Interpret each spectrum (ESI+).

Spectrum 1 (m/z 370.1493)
[335.113 / 100 = C17H19O7+ (loss of H2O + NH3) | 353.123 / 82 = C17H21O8+ (loss of NH3) | 335.150 / 78 | 353.160 / 63 | 317.139 / 57 | 289.108 / 53 = C16H17O5+ (loss of CH7NO3) | 307.118 / 44 = C16H19O6+ (loss of CH5NO2) | 317.102 / 44 = C17H17O6+ (loss of 2 H2O + NH3) | 289.144 / 42 | 261.113 / 35 = C15H17O4+ (loss of C2H7NO4)]
C17H24NO8+; most likely C17H20O8 as [M+NH4]+. No structure assigned. (p = 0.87). RT = 4.4 min

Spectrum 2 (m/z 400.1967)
[365.123 / 100 | 319.118 / 72 = C17H19O6+ (loss of C2H11NO2) | 337.129 / 69 = C17H21O7+ (loss of C2H9NO) | 383.129 / 60 | 365.161 / 58 = C19H25O7+ (loss of H2O + NH3) | 347.113 / 57 | 347.150 / 55 = C19H23O6+ (loss of 2 H2O + NH3) | 301.108 / 44 = C17H17O5+ (loss of C2H13NO3) | 273.113 / 39 = C16H17O4+ (loss of C3H13NO4) | 319.155 / 35 = C18H23O5+ (loss of CH7NO3)]
C19H30NO8+; most likely C19H26O8 as [M+NH4]+. No structure assigned. (p = 0.95). RT = 4.4 min

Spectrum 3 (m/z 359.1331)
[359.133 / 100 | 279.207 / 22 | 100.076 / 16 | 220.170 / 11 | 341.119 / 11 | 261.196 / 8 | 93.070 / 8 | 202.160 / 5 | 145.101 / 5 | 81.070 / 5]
Low-mass fragments fit 145.101 C11H13+, 100.076 C5H10NO+, 93.070 C7H9+, 81.070 C6H9+. Ranked ion formulas (unconfirmed): C16H28BrN2O2+ (72% of fragment height). RT = 4.4 min

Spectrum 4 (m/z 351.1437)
[351.147 / 100 = C18H23O7+ (precursor) | 333.137 / 57 | 287.128 / 52 = C17H19O4+ (loss of CH2O2 + H2O) | 227.107 / 39 = C15H15O2+ (loss of C3H8O5) | 241.123 / 37 = C16H17O2+ (loss of C2H6O5) | 315.123 / 35 = C18H19O5+ (loss of 2 H2O) | 245.116 / 27 | 305.141 / 27 | 161.096 / 25 = C11H13O+ (loss of C7H10O6) | 199.112 / 24 = C14H15O+ (loss of C4H8O6)]
C18H23O7+; most likely C18H22O7 as [M+H]+. No structure assigned. (p = 0.93). RT = 4.5 min

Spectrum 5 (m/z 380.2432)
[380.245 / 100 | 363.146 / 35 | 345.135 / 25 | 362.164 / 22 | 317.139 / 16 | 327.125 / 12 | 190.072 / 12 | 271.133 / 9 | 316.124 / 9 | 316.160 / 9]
Unknown. RT = 4.5 min

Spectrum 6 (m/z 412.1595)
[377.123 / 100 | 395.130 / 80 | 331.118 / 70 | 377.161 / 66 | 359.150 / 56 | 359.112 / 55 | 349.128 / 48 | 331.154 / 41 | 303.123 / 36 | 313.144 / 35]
C19H26NO9+; most likely C19H22O9 as [M+NH4]+. No structure assigned. RT = 4.5 min

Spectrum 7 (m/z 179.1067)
[179.106 / 100 = C11H15O2+ (precursor) | 133.101 / 55 = C10H13+ (loss of CH2O2) | 161.096 / 31 = C11H13O+ (loss of H2O) | 107.086 / 24 = C8H11+ (loss of C3H4O2) | 105.070 / 16 = C8H9+ (loss of C3H6O2) | 93.070 / 12 = C7H9+ (loss of C4H6O2) | 119.086 / 8 = C9H11+ (loss of C2H4O2) | 91.055 / 8 = C7H7+ (loss of C4H8O2) | 121.065 / 6 = C8H9O+ (loss of C3H6O) | 137.096 / 6 = C9H13O+ (loss of C2H2O)]
C11H15O2+; most likely C11H14O2 as [M+H]+. No structure assigned. (p = 0.77). RT = 4.6 min.
Possible structures (probability): Loliolide, CC1(C)CC(O)CC2(C)OC(=O)C=C12 as [M+H-H2O]+, p=0.19; 4a,7-dimethyl-6,8a-dihydro-5H-chromen-2-one, CC1=CC2OC(=O)C=CC2(C)CC1 as [M+H]+, p=0.04; none of these, p=0.77

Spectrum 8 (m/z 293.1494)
[293.149 / 100 = C15H21N2O4+ (precursor) | 248.128 / 57 = C14H18NO3+ (loss of CH3NO) | 178.086 / 52 = C10H12NO2+ (loss of C5H9NO2) | 196.097 / 51 = C10H14NO3+ (loss of C5H7NO) | 247.146 / 41 | 202.123 / 39 = C13H16NO+ (loss of C2H5NO3) | 98.061 / 24 = C5H8NO+ (loss of C10H13NO3) | 124.076 / 22 = C7H10NO+ (loss of C8H11NO3) | 159.117 / 18 = C12H15+ (loss of C3H6N2O4) | 232.134 / 16 = C14H18NO2+ (loss of CH3NO2)]
Ion formula probably C15H21N2O4+. The call may need more than this one scan. (p = 0.56). RT = 4.7 min

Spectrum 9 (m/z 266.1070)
[182.050 / 100 = C6H8N5S+ (piece *Nc1nc(SC)nc2nc[nH]c12) | 266.107 / 54 = C11H16N5OS+ (precursor) | 248.096 / 16 = C11H14N5S+ (loss of H2O) | 231.070 / 8 = C11H11N4S+ (loss of H2O + NH3) | 134.046 / 3 | 194.049 / 2 | 165.023 / 2]
[M+H]+ of C11H15N5OS, probably CSc1nc(NCC=C(C)CO)c2[nH]cnc2n1. (p = 0.80). RT = 4.7 min.
Possible structures for C11H15N5OS [M+H]+ (probability): CSc1nc(NCC=C(C)CO)c2[nH]cnc2n1, p=0.80; none of these, p=0.20

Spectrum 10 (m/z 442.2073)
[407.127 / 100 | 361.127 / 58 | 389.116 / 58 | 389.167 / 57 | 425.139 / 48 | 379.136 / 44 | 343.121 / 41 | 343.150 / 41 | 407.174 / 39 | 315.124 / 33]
Ion formula C21H32NO9+; adduct and structure open. A better scan would help confirm this. RT = 4.7 min

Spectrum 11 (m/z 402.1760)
[367.138 / 100 | 349.130 / 80 = C18H21O7+ (loss of 2 H2O + NH3) | 321.133 / 79 = C17H21O6+ (loss of CH7NO3) | 303.123 / 63 = C17H19O5+ (loss of CH9NO4) | 339.144 / 55 = C17H23O7+ (loss of CH5NO2) | 307.118 / 47 = C16H19O6+ (loss of C2H9NO3) | 261.112 / 43 = C15H17O4+ (loss of C3H11NO5) | 275.128 / 36 = C16H19O4+ (loss of C2H9NO5) | 385.151 / 34 = C18H25O9+ (loss of NH3) | 331.118 / 33 = C18H19O6+ (loss of H9NO3)]
Ion formula C18H28NO9+; adduct and structure open. (p = 1.00). RT = 4.8 min

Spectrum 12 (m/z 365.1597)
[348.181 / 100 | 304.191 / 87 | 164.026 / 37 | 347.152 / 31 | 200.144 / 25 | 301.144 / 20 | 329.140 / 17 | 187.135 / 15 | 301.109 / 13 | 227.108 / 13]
C19H25O7+; most likely C19H24O7 as [M+H]+. No structure assigned. RT = 4.8 min

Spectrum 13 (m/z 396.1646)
[361.128 / 100 = C19H21O7+ (loss of H2O + NH3) | 379.135 / 98 | 361.166 / 61 | 315.123 / 55 = C18H19O5+ (loss of CH7NO3) | 333.134 / 52 = C18H21O6+ (loss of CH5NO2) | 343.153 / 49 | 379.184 / 49 | 287.128 / 43 = C17H19O4+ (loss of C2H7NO4) | 343.121 / 42 | 396.164 / 41 = C19H26NO8+ (precursor)]
C19H26NO8+; most likely C19H22O8 as [M+NH4]+. No structure assigned. (p = 0.89). RT = 4.9 min

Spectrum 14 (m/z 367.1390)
[367.138 / 100 = C18H23O8+ (precursor) | 349.126 / 59 | 303.124 / 53 = C17H19O5+ (loss of CH2O2 + H2O) | 331.117 / 44 | 229.122 / 40 = C15H17O2+ (loss of C3H6O6) | 215.107 / 40 = C14H15O2+ (loss of C4H8O6) | 257.116 / 39 | 331.155 / 35 | 303.160 / 35 | 187.112 / 35 = C13H15O+ (loss of C5H8O7)]
C18H23O8+; most likely C18H22O8 as [M+H]+. No structure assigned. (p = 0.87). RT = 4.9 min

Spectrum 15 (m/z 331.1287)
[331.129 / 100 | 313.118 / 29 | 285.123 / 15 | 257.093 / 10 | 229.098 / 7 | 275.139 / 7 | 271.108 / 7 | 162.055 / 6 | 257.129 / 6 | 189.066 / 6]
Ion formula C17H19N2O5+; adduct and structure open. RT = 5.1 min

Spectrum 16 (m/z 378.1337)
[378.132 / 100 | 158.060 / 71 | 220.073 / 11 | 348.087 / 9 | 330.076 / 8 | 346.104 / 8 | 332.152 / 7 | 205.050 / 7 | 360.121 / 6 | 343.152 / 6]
Ranked ion formulas (unconfirmed): C22H20NO5+ (42% of fragment height). Under C22H20NO5+: fragment formulas: 348.087 C20H14NO5+, 205.050 C11H9O4+, 158.060 C10H8NO+. RT = 5.3 min

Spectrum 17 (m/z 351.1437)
[150.078 / 100 | 351.143 / 55 = C18H23O7+ (precursor) | 333.134 / 29 = C18H21O6+ (loss of H2O) | 287.128 / 25 = C17H19O4+ (loss of CH2O2 + H2O) | 305.139 / 19 = C17H21O5+ (loss of CH2O2) | 241.122 / 19 = C16H17O2+ (loss of C2H6O5) | 245.118 / 17 = C15H17O3+ (loss of C3H6O4) | 227.107 / 17 = C15H15O2+ (loss of C3H8O5) | 259.133 / 16 = C16H19O3+ (loss of C2H4O4) | 315.159 / 15]
C18H23O7+; most likely C18H22O7 as [M+H]+. No structure assigned. (p = 0.86). RT = 5.3 min

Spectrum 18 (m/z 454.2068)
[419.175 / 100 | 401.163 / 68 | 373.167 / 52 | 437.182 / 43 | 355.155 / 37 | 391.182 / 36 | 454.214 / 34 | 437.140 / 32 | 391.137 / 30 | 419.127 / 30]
C22H32NO9+; most likely C22H28O9 as [M+NH4]+. No structure assigned. RT = 5.3 min

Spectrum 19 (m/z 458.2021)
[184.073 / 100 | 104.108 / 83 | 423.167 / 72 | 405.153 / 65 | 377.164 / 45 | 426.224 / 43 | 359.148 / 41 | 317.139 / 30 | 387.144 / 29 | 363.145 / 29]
Mass differences fit H2O + NH3 to 423.167. Ranked ion formulas (unconfirmed): C21H32NO10+ (69% of fragment height). Under C21H32NO10+: fragments: 423.167 C21H27O9+, 387.144 C21H23O7+, 363.145 C19H23O7+, 317.139 C18H21O5+. RT = 5.3 min

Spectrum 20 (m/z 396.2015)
[361.128 / 100 | 379.138 / 89 | 361.165 / 81 = C20H25O6+ (loss of H2O + NH3) | 379.177 / 67 = C20H27O7+ (loss of NH3) | 315.123 / 61 = C18H19O5+ (loss of C2H11NO2) | 333.133 / 57 = C18H21O6+ (loss of C2H9NO) | 315.159 / 53 = C19H23O4+ (loss of CH7NO3) | 343.155 / 50 = C20H23O5+ (loss of 2 H2O + NH3) | 343.117 / 32 | 287.128 / 31 = C17H19O4+ (loss of C3H11NO3)]
C20H30NO7+; most likely C20H26O7 as [M+NH4]+. No structure assigned. (p = 0.97). RT = 5.4 min

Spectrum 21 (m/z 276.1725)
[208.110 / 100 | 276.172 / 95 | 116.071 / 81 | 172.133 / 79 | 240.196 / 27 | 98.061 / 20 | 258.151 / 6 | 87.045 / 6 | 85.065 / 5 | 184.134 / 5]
Mass differences fit HCl to 240.196, C5H8 to 208.110. Low-mass fragments fit 116.071 C5H10NO2+, 98.061 C5H8NO+, 87.045 C4H7O2+, 85.065 C5H9O+. RT = 5.5 min

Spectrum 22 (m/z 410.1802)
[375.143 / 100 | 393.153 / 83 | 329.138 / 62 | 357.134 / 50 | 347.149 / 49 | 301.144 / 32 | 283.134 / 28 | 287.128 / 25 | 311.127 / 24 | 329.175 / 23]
C20H28NO8+; most likely C20H24O8 as [M+NH4]+. No structure assigned. RT = 5.5 min

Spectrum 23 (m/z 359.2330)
[359.234 / 100 = C21H31N2O3+ (precursor) | 205.134 / 69 = C12H17N2O+ (loss of C9H14O2) | 161.096 / 26 = C11H13O+ (loss of C10H18N2O2) | 133.101 / 26 = C10H13+ | 149.096 / 25 = C10H13O+ | 135.081 / 22 = C9H11O+ | 107.086 / 21 = C8H11+ | 164.107 / 19 = C10H14NO+ (loss of C11H17NO2) | 122.097 / 16 = C8H12N+ | 176.107 / 12 = C11H14NO+ (loss of C10H17NO2)]
C21H31N2O3+; most likely C21H30N2O3 as [M+H]+. No structure assigned. (p = 0.80). RT = 5.5 min

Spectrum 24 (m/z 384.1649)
[349.128 / 100 | 349.165 / 85 | 367.138 / 72 | 303.160 / 60 | 331.155 / 60 | 367.176 / 57 | 321.134 / 57 = C17H21O6+ (loss of CH5NO2) | 303.123 / 55 = C17H19O5+ (loss of CH7NO3) | 331.118 / 43 = C18H19O6+ (loss of 2 H2O + NH3) | 321.171 / 42]
C18H26NO8+; most likely C18H22O8 as [M+NH4]+. No structure assigned. (p = 0.95). RT = 5.5 min

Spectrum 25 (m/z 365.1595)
[126.092 / 100 | 81.071 / 65 = C6H9+ | 365.160 / 54 = C19H25O7+ (precursor) | 347.150 / 45 = C19H23O6+ (loss of H2O) | 301.144 / 30 = C18H21O4+ (loss of CH2O2 + H2O) | 329.139 / 27 = C19H21O5+ (loss of 2 H2O) | 143.118 / 27 | 319.155 / 24 = C18H23O5+ (loss of CH2O2) | 241.123 / 21 = C16H17O2+ (loss of C3H8O5) | 255.138 / 21 = C17H19O2+ (loss of C2H6O5)]
C19H25O7+; most likely C19H24O7 as [M+H]+. No structure assigned. (p = 0.77). RT = 5.6 min

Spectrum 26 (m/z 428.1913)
[393.153 / 100 | 347.149 / 64 = C19H23O6+ (loss of CH7NO3) | 365.159 / 58 = C19H25O7+ (loss of CH5NO2) | 375.143 / 52 | 411.165 / 45 = C20H27O9+ (loss of NH3) | 329.139 / 40 = C19H21O5+ (loss of CH9NO4) | 351.144 / 37 = C18H23O7+ (loss of C2H7NO2) | 375.182 / 28 | 287.128 / 26 = C17H19O4+ (loss of C3H11NO5) | 315.123 / 26 = C18H19O5+ (loss of C2H11NO4)]
C20H30NO9+; most likely C20H26O9 as [M+NH4]+. No structure assigned. (p = 0.97). RT = 5.6 min

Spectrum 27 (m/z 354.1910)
[354.192 / 100 = C18H28NO6+ (precursor) | 294.170 / 78 | 319.154 / 54 = C18H23O5+ (loss of H2O + NH3) | 88.040 / 43 = C3H6NO2+ | 337.165 / 41 = C18H25O6+ (loss of NH3) | 95.086 / 35 = C7H11+ | 337.128 / 30 | 262.144 / 24 = C15H20NO3+ (loss of C3H8O3) | 273.149 / 23 = C17H21O3+ (loss of CH7NO3) | 80.050 / 23 = C5H6N+]
Ion formula C18H28NO6+; adduct and structure open. (p = 0.91). RT = 5.7 min

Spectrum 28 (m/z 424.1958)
[406.215 / 100 | 389.160 / 58 = C21H25O7+ (loss of H2O + NH3) | 343.155 / 47 = C20H23O5+ (loss of CH7NO3) | 407.173 / 45 | 371.149 / 38 = C21H23O6+ (loss of 2 H2O + NH3) | 361.165 / 35 = C20H25O6+ (loss of CH5NO2) | 297.149 / 22 = C19H21O3+ (loss of C2H9NO5) | 152.071 / 22 = C8H10NO2+ | 315.160 / 19 = C19H23O4+ (loss of C2H7NO4) | 234.149 / 17 = C14H20NO2+ (loss of C7H10O6)]
Ion formula C21H30NO8+; adduct and structure open. (p = 0.98). RT = 5.7 min

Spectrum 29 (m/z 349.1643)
[313.082 / 100 | 349.165 / 80 = C19H25O6+ (precursor) | 331.154 / 56 = C19H23O5+ (loss of H2O) | 285.149 / 48 = C18H21O3+ (loss of CH2O2 + H2O) | 229.123 / 35 = C15H17O2+ (loss of C4H8O4) | 243.138 / 32 | 225.128 / 30 = C16H17O+ (loss of C3H8O5) | 303.160 / 30 = C18H23O4+ (loss of CH2O2) | 145.102 / 29 = C11H13+ | 313.141 / 27]
C19H25O6+; most likely C19H24O6 as [M+H]+. No structure assigned. (p = 0.85). RT = 5.8 min

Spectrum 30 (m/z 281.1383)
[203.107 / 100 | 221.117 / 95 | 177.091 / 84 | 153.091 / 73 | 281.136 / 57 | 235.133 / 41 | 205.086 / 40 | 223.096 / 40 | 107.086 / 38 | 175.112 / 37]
Mass differences fit CH2O2 to 235.133, C2H4O2 to 221.117. Low-mass fragments fit 107.086 C8H11+. RT = 5.9 min

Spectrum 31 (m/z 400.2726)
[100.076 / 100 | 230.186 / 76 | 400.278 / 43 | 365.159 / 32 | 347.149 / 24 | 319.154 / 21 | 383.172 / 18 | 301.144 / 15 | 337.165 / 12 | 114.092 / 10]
Low-mass fragments fit 114.092 C6H12NO+, 100.076 C5H10NO+. RT = 5.9 min

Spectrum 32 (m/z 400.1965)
[100.076 / 100 | 365.160 / 87 = C19H25O7+ (loss of H2O + NH3) | 230.186 / 68 | 347.149 / 64 = C19H23O6+ (loss of 2 H2O + NH3) | 319.154 / 58 = C18H23O5+ (loss of CH7NO3) | 301.144 / 51 = C18H21O4+ (loss of CH9NO4) | 383.172 / 47 = C19H27O8+ (loss of NH3) | 337.165 / 36 = C18H25O6+ (loss of CH5NO2) | 273.149 / 32 = C17H21O3+ (loss of C2H9NO5) | 329.138 / 29 = C19H21O5+ (loss of H9NO3)]
Ion formula probably C19H30NO8+. (p = 0.90). RT = 6.0 min

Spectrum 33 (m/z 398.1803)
[363.143 / 100 | 381.152 / 61 | 317.138 / 57 = C18H21O5+ (loss of CH7NO3) | 335.149 / 56 = C18H23O6+ (loss of CH5NO2) | 363.181 / 51 | 345.135 / 48 = C19H21O6+ (loss of 2 H2O + NH3) | 345.167 / 45 | 299.128 / 38 = C18H19O4+ (loss of CH9NO4) | 317.175 / 36 | 303.123 / 33 = C17H19O5+ (loss of C2H9NO3)]
C19H28NO8+; most likely C19H24O8 as [M+NH4]+. No structure assigned. (p = 0.98). RT = 6.0 min

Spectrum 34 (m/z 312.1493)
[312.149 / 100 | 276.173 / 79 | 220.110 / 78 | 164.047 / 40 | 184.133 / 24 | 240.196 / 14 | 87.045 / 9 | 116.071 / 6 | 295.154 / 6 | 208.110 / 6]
Mass differences fit HCl to 276.173. Low-mass fragments fit 116.071 C5H10NO2+, 87.045 C4H7O2+. RT = 6.0 min

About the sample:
Source given for the study: environmental samples
Instrument: Q Exactive
Preparation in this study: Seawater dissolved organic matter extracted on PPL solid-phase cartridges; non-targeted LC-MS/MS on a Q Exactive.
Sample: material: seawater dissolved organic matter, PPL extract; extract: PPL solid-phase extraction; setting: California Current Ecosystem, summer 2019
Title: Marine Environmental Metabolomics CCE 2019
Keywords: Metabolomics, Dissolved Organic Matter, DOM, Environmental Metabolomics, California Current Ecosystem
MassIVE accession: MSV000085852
